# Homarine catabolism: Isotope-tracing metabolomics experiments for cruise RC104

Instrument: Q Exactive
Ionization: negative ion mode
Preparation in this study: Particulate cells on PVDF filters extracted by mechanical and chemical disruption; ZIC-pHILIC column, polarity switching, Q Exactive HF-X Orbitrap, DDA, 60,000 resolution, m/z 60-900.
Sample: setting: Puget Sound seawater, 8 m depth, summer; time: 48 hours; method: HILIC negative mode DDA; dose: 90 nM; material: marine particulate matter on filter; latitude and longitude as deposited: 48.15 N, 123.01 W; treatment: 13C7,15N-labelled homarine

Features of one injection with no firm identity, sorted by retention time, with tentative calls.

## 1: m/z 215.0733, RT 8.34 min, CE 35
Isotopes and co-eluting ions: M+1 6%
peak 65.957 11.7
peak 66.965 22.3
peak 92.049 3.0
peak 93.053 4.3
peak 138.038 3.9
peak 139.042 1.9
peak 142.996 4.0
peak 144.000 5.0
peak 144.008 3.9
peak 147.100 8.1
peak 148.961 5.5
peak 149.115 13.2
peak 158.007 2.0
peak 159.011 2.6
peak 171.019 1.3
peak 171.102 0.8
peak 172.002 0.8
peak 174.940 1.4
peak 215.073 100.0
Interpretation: Mass differences fit C4H8 to 159.011. No formula scored well. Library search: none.

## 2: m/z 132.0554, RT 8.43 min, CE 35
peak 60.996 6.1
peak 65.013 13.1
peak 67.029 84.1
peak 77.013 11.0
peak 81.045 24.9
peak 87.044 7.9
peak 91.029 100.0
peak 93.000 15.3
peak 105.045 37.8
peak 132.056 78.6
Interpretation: Mass differences fit HCN to 105.045. By mass alone: 105.045 C6H5N2-, 91.029 C5H3N2-. No formula scored well. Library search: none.

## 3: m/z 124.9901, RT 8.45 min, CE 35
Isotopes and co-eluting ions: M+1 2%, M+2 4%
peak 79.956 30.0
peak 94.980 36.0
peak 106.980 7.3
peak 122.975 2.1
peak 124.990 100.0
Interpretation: Reads as inorganic or metal-containing ion.

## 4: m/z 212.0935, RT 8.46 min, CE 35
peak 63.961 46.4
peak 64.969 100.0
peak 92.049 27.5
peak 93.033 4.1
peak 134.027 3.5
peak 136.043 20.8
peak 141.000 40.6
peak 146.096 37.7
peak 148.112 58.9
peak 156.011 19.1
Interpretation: By mass alone: 148.112 C10H14N-, 146.096 C10H12N-, 92.049 C6H6N-. No formula scored well. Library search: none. The spectrum may be mixed.

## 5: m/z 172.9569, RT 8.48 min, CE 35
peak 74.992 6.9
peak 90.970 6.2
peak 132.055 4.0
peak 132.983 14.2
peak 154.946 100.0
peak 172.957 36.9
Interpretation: Reads as inorganic or metal-containing ion. This scan alone may not settle the call.

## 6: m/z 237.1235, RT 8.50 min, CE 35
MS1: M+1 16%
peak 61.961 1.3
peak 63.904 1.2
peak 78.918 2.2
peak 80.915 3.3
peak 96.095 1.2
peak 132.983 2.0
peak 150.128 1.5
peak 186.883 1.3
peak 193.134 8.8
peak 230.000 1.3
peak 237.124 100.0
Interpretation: Reads as inorganic or metal-containing ion. This scan alone may not settle the call.

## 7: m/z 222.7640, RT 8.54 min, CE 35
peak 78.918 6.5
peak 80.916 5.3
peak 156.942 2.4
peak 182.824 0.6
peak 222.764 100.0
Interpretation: Reads as inorganic or metal-containing ion.

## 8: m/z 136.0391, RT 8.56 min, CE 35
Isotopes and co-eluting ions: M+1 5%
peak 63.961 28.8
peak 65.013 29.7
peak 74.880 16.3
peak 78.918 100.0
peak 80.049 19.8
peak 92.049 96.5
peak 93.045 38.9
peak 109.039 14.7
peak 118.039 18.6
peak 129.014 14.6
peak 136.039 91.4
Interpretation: Mass differences fit CO2 to 92.049. By mass alone: 92.049 C6H6N-. No formula scored well. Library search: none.

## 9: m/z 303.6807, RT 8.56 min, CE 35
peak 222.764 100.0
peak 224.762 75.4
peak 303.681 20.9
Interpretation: Reads as inorganic or metal-containing ion.

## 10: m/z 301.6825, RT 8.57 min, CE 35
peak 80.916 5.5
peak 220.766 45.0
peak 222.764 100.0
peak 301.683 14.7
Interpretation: Reads as inorganic or metal-containing ion.

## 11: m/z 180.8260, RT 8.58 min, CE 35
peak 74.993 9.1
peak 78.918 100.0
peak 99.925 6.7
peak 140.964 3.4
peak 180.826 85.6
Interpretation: Reads as inorganic or metal-containing ion.

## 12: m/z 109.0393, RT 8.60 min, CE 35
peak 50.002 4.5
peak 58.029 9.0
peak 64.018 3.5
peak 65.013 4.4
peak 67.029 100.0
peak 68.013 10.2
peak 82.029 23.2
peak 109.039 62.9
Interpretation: Mass differences fit HCN to 82.029, C2H2O to 67.029. By mass alone: 82.029 C4H4NO-. No formula scored well. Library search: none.

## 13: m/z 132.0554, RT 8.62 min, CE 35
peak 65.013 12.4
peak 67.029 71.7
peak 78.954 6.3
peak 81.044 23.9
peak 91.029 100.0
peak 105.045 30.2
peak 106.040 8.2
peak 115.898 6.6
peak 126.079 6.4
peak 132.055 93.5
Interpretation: Mass differences fit HCN to 105.045. By mass alone: 106.040 C5H4N3-, 105.045 C6H5N2-, 91.029 C5H3N2-. No formula scored well. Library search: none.

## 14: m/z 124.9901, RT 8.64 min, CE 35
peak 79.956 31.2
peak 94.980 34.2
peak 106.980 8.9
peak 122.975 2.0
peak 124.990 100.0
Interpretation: Reads as inorganic or metal-containing ion.

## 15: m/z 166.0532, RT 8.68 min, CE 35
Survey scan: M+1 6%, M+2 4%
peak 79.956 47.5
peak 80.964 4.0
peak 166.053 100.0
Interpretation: Reads as inorganic or metal-containing ion.

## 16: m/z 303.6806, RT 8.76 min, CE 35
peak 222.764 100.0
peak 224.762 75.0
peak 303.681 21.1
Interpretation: Reads as inorganic or metal-containing ion.

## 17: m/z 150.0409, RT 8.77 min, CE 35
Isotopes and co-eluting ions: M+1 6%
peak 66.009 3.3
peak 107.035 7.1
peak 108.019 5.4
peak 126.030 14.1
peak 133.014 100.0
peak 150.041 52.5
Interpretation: Mass differences fit NH3 to 133.014. By mass alone: 108.019 C4H2N3O-, 107.035 C4H3N4-. No formula scored well. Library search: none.

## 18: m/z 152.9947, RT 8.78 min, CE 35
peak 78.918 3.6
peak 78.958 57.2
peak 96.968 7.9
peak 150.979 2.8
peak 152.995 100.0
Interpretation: Reads as inorganic or metal-containing ion.

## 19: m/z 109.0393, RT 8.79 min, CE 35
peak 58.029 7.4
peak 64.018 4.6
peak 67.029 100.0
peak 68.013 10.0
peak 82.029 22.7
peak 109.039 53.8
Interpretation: Mass differences fit HCN to 82.029, C2H2O to 67.029. By mass alone: 82.029 C4H4NO-. No formula scored well. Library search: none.

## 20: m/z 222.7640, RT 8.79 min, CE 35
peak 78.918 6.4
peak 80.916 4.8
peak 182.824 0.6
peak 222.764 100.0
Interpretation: Reads as inorganic or metal-containing ion.

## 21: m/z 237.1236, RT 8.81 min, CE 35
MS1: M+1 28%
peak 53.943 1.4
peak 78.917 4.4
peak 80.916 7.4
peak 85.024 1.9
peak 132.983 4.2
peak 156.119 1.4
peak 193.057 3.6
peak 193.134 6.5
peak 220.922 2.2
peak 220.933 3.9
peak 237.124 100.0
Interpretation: Reads as inorganic or metal-containing ion. This scan alone may not settle the call.

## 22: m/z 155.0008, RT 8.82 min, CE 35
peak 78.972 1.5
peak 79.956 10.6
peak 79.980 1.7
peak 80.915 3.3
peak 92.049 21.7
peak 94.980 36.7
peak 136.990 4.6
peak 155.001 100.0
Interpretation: Reads as inorganic or metal-containing ion.
